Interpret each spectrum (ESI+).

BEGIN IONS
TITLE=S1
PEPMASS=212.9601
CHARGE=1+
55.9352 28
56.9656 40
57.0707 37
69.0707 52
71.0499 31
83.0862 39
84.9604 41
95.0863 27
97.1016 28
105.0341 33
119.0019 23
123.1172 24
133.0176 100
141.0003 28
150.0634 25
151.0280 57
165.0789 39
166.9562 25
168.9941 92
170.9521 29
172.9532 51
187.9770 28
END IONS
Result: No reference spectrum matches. No formula scored well. Losses from the precursor: CH2O2 to 166.9562. It comes off at 3.2 min.

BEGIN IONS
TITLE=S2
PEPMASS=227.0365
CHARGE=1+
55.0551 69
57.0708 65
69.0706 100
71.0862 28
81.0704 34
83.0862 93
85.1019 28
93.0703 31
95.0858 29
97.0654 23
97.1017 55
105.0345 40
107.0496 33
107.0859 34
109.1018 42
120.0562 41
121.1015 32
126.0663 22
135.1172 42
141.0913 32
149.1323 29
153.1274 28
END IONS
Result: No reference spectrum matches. No formula scored well. Low-mass fragments fit 107.0859 C8H11+, 107.0496 C7H7O+, 97.0654 C6H9O+, 93.0703 C7H9+, 81.0704 C6H9+, 69.0706 C5H9+, 57.0708 C4H9+, 55.0551 C4H7+. It comes off at 3.3 min.

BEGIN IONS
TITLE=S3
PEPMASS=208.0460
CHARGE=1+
56.9656 4
59.0500 4 C3H7O+
71.0499 18 C4H7O+
84.9604 30
88.0222 100 C3H6NS+
100.9915 6
102.9707 5
119.0019 4
119.9941 43 C3H6NS2+ (C4H8O2 lost)
132.9031 11
133.0174 3
145.0175 5
161.0124 13
163.0279 8
170.9969 5
173.0125 5
179.0232 4
189.0074 10
189.0436 3
190.0358 37 C7H12NOS2+ (H2O lost)
208.0462 34 C7H14NO2S2+ precursor
END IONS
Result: C7H14NO2S2+; most likely C7H13NO2S2 as [M+H]+. No structure assigned. Estimated probability 0.78. It comes off at 2.9 min.
Structure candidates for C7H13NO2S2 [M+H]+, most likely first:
- 7% CC(CSC(=S)N(C)C)C(=O)O (in silico)
- 3% 2-(dimethylcarbamothioylsulfanyl)butanoic acid, CCC(SC(=S)N(C)C)C(=O)O
- 90% none of these

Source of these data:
Source given for the study: environmental samples
Method: hydroxyl derivatization
Title: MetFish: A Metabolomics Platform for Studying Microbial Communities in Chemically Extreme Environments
